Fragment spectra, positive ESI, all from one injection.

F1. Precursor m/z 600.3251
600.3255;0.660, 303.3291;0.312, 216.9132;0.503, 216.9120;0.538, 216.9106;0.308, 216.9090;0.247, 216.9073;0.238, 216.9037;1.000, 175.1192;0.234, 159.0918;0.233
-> Fragments with one fitting formula: 159.0918 C10H11N2+. No formula scored well. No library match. RT = 342 s

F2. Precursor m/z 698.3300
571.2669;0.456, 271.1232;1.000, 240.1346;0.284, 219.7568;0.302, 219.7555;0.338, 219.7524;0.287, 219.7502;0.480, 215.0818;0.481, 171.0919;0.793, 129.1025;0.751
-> Fragments with one fitting formula: 171.0919 C11H11N2+, 129.1025 C6H13N2O+. No formula scored well. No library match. RT = 491 s

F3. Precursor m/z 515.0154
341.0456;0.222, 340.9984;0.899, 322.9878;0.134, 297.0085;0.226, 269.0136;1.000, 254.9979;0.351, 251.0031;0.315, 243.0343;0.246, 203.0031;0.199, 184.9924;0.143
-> No formula scored well. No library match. RT = 163 s

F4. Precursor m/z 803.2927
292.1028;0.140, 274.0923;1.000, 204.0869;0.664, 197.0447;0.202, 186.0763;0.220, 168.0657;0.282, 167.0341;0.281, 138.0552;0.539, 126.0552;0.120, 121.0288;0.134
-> C31H51N2O22+; most likely C31H52N2O23 as [M+H-H2O]+. No structure assigned. RT = 93 s.
Fragment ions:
292.1028: C11H18NO8+
274.0923: C11H16NO7+
204.0869: C8H14NO5+
197.0447: C9H9O5+
186.0763: C8H12NO4+
168.0657: C8H10NO3+
167.0341: C8H7O4+
138.0552: C7H8NO2+
126.0552: C6H8NO2+
121.0288: C7H5O2+
Chance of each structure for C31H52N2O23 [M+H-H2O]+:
CA19-9, CC(=O)NC(C=O)C(OC1OC(CO)C(O)C(OC2(C(=O)O)CC(O)C(NC(C)=O)C(C(O)C(O)CO)O2)C1O)C(OC1OC(C)C(O)C(O)C1O)C(O)CO: 30%
Glycan 3'-Sialyl Lewis X, CC(=O)NC1C(O)CC(OC2C(O)C(CO)OC(OC3C(CO)OC(O)C(NC(C)=O)C3OC3OC(C)C(O)C(O)C3O)C2O)(C(=O)O)OC1C(O)C(O)CO: 27%
Glycan 3'-Sialyl Lewis a, CC(=O)NC1C(O)CC(OC2C(O)C(CO)OC(OC3C(NC(C)=O)C(O)OC(CO)C3OC3OC(C)C(O)C(O)C3O)C2O)(C(=O)O)OC1C(O)C(O)CO: 6%
CC(=O)NC1C(O)CC(OCC2OC(OC3C(CO)OC(O)C(NC(C)=O)C3OC3OC(C)C(O)C(O)C3O)C(O)C(O)C2O)(C(=O)O)OC1C(O)C(O)CO: 4%
not listed: 33%

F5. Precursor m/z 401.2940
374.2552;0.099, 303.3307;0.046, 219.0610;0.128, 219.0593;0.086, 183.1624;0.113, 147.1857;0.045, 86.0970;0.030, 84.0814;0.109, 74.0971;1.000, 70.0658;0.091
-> Fragments with one fitting formula: 84.0814 C5H10N+, 74.0971 C4H12N+, 70.0658 C4H8N+. No formula scored well. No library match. RT = 497 s

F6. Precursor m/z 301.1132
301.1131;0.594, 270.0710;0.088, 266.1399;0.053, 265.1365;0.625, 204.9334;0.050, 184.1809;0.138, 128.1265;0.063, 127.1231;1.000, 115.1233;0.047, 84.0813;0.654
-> Mass differences fit HCl to 265.1365. Fragments with one fitting formula: 84.0813 C5H10N+. No formula scored well. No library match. RT = 79 s

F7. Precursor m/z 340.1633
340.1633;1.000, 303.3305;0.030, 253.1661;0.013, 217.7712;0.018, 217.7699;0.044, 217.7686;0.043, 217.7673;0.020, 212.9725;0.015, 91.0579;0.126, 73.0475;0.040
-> No formula scored well. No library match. RT = 493 s

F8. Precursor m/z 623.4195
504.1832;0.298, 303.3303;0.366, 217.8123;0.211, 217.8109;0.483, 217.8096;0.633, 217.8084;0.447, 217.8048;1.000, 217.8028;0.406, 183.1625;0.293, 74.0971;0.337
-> Fragments with one fitting formula: 74.0971 C4H12N+. No formula scored well. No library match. RT = 342 s

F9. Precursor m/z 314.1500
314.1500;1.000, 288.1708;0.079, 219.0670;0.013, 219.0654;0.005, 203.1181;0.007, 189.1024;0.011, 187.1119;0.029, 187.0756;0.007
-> Ion formula probably C17H20N3O3+. Another ion of the same compound would help confirm this. RT = 421 s

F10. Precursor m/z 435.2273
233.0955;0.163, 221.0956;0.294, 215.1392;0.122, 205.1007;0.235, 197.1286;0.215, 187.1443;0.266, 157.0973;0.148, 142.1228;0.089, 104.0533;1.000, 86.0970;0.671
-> C18H35N4O6S+; most likely C18H34N4O6S as [M+H]+. No structure assigned. RT = 393 s.
Fragment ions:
215.1392: C10H19N2O3+
205.1007: C8H17N2O2S+
197.1286: C10H17N2O2+
187.1443: C9H19N2O2+
157.0973: C7H13N2O2+
142.1228: C8H16NO+
104.0533: C4H10NS+
86.0970: C5H12N+

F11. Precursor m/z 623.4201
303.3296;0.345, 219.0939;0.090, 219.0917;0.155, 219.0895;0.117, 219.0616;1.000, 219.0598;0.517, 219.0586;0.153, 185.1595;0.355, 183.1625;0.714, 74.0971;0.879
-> Fragments with one fitting formula: 74.0971 C4H12N+. No formula scored well. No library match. RT = 310 s

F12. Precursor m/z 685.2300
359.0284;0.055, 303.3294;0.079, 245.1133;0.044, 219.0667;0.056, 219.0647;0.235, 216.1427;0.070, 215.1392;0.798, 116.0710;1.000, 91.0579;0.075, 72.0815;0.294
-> Fragments with one fitting formula: 116.0710 C5H10NO2+, 72.0815 C4H10N+. No formula scored well. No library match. RT = 149 s

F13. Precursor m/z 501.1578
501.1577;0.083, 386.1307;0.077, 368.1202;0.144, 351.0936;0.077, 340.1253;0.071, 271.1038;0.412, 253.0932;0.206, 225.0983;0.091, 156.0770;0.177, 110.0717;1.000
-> Ion formula probably C18H25N6O11+. RT = 91 s.
Fragment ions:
501.1577: C18H25N6O11+ precursor
386.1307: C14H20N5O8+
156.0770: C6H10N3O2+
110.0717: C5H8N3+
Chance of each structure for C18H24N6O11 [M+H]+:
NC(CC(=O)O)C(=O)NC(CC(=O)O)C(=O)NC(Cc1cnc[nH]1)C(=O)NC(CC(=O)O)C(=O)O (in silico): 5%
NC(CC(=O)O)C(=O)NC(CC(=O)O)C(=O)NC(CC(=O)O)C(=O)NC(Cc1cnc[nH]1)C(=O)O (in silico): 4%
NC(Cc1cnc[nH]1)C(=O)NC(CC(=O)O)C(=O)NC(CC(=O)O)C(=O)NC(CC(=O)O)C(=O)O (in silico): 3%
not listed: 88%

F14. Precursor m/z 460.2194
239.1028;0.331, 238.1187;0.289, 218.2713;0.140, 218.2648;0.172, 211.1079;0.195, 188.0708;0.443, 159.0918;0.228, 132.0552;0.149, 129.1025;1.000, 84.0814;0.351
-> Fragments with one fitting formula: 159.0918 C10H11N2+, 129.1025 C6H13N2O+, 84.0814 C5H10N+. Candidate ion formulas, none certain: C22H30N5O6+ (75% of fragment height). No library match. RT = 460 s

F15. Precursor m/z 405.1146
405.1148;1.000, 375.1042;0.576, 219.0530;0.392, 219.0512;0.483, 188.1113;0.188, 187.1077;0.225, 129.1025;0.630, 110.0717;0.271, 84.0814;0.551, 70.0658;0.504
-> Mass differences fit CH2O to 375.1042. Fragments with one fitting formula: 129.1025 C6H13N2O+, 110.0717 C5H8N3+, 84.0814 C5H10N+, 70.0658 C4H8N+. Candidate ion formulas, none certain: C18H22N4O3PS+ (93% of fragment height). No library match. RT = 92 s

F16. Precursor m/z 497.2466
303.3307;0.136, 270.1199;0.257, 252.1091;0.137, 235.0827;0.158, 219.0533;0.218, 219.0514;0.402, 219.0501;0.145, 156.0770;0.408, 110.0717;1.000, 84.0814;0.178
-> Ion formula probably C20H33N8O7+. RT = 94 s.
Fragment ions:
270.1199: C10H16N5O4+
219.0533: C11H9NO4+•
219.0501: C8H11O7+
156.0770: C6H10N3O2+
110.0717: C5H8N3+
84.0814: C5H10N+

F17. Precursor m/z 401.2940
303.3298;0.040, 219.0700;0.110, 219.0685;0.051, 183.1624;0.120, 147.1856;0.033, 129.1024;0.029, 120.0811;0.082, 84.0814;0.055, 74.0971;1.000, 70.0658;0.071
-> Fragments with one fitting formula: 120.0811 C8H10N+, 84.0814 C5H10N+, 74.0971 C4H12N+, 70.0658 C4H8N+. No formula scored well. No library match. RT = 381 s

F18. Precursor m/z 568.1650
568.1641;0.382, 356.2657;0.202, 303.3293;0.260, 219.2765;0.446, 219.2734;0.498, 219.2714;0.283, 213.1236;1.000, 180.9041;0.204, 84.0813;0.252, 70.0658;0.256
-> Fragments with one fitting formula: 84.0813 C5H10N+, 70.0658 C4H8N+. No formula scored well. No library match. RT = 88 s

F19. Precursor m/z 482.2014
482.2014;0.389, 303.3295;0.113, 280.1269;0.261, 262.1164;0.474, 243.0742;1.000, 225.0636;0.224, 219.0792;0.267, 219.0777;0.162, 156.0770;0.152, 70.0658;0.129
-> C22H29N5NaO6+; most likely C22H29N5O6 as [M+Na]+. No structure assigned. Likely class: Carboxylic acids and derivatives. RT = 165 s.
Fragment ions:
482.2014: C22H29N5NaO6+ precursor
219.0792: C14H12NaO+
219.0777: C11H11N2O3+
156.0770: C6H10N3O2+
70.0658: C4H8N+
Chance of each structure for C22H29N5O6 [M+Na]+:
NCCCCC(NC(=O)C1CCC(=O)N1)C(=O)NC(Cc1c[nH]c2ccc(O)cc12)C(=O)O (in silico): 22%
not listed: 78%

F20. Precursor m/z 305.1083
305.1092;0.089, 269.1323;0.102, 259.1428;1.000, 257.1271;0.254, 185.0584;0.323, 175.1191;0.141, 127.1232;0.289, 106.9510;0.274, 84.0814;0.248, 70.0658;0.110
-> Mass differences fit HCl to 269.1323. Fragments with one fitting formula: 84.0814 C5H10N+, 70.0658 C4H8N+. No formula scored well. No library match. RT = 80 s

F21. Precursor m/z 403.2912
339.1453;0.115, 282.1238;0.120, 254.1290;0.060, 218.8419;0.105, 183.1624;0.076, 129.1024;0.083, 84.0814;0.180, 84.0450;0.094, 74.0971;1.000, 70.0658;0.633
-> Fragments with one fitting formula: 84.0814 C5H10N+, 84.0450 C4H6NO+, 74.0971 C4H12N+, 70.0658 C4H8N+. Candidate ion formulas, none certain: C19H39N4O5+ (64% of fragment height). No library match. RT = 474 s

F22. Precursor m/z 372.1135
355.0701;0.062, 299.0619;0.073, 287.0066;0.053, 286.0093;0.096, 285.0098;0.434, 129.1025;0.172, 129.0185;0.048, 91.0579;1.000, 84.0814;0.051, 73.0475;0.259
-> Fragments with one fitting formula: 129.1025 C6H13N2O+, 84.0814 C5H10N+. No formula scored well. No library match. RT = 100 s

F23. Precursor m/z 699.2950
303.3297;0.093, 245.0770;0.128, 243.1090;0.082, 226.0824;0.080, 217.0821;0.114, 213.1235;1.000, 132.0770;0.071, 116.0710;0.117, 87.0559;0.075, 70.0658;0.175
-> Fragments with one fitting formula: 116.0710 C5H10NO2+, 87.0559 C3H7N2O+, 70.0658 C4H8N+. No formula scored well. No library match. RT = 176 s

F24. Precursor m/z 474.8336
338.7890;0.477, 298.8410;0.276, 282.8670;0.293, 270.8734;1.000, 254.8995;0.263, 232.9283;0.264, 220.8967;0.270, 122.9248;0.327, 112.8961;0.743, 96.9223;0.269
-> Reads as inorganic or metal-containing ion. RT = 82 s

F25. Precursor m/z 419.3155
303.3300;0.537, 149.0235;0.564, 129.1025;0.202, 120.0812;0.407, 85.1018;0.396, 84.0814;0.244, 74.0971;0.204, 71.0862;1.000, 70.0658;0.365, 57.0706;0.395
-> Fragments with one fitting formula: 129.1025 C6H13N2O+, 120.0812 C8H10N+, 85.1018 C6H13+, 84.0814 C5H10N+, 74.0971 C4H12N+, 71.0862 C5H11+, 70.0658 C4H8N+, 57.0706 C4H9+. No formula scored well. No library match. RT = 385 s

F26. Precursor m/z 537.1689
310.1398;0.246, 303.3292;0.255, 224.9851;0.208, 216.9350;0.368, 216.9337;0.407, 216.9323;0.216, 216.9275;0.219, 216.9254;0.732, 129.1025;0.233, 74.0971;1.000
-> Fragments with one fitting formula: 129.1025 C6H13N2O+, 74.0971 C4H12N+. No formula scored well. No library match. RT = 117 s

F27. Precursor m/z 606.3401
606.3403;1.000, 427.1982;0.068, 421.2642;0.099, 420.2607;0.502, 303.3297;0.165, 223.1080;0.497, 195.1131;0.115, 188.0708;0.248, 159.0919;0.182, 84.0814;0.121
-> Fragments with one fitting formula: 159.0919 C10H11N2+, 84.0814 C5H10N+. No formula scored well. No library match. RT = 490 s

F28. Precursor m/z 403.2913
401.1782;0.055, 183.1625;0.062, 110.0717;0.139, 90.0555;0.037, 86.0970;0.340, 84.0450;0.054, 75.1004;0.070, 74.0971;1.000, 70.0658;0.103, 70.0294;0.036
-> Fragments with one fitting formula: 110.0717 C5H8N3+, 86.0970 C5H12N+, 84.0450 C4H6NO+, 74.0971 C4H12N+, 70.0658 C4H8N+. Candidate ion formulas, none certain: C19H39N4O5+ (78% of fragment height). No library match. RT = 228 s

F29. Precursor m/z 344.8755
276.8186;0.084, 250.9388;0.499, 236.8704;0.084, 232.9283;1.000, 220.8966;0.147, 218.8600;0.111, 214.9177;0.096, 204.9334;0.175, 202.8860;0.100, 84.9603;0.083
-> Reads as inorganic or metal-containing ion. RT = 81 s

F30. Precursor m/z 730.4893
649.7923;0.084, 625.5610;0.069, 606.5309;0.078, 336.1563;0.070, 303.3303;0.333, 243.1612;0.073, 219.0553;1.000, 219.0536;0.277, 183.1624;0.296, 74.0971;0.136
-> Fragments with one fitting formula: 74.0971 C4H12N+. No formula scored well. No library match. RT = 481 s

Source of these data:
Species: Vipera
MS platform: Q Exactive HF
Preparation in this study: Venom samples analysed native or reduced with TCEP; top-down LC-MS/MS on Q Exactive HF.
Sample: treatment: native (not reduced); material: venom
Dataset: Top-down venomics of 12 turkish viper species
Keywords: Venom, Top-down proteomics, Top-down venomics
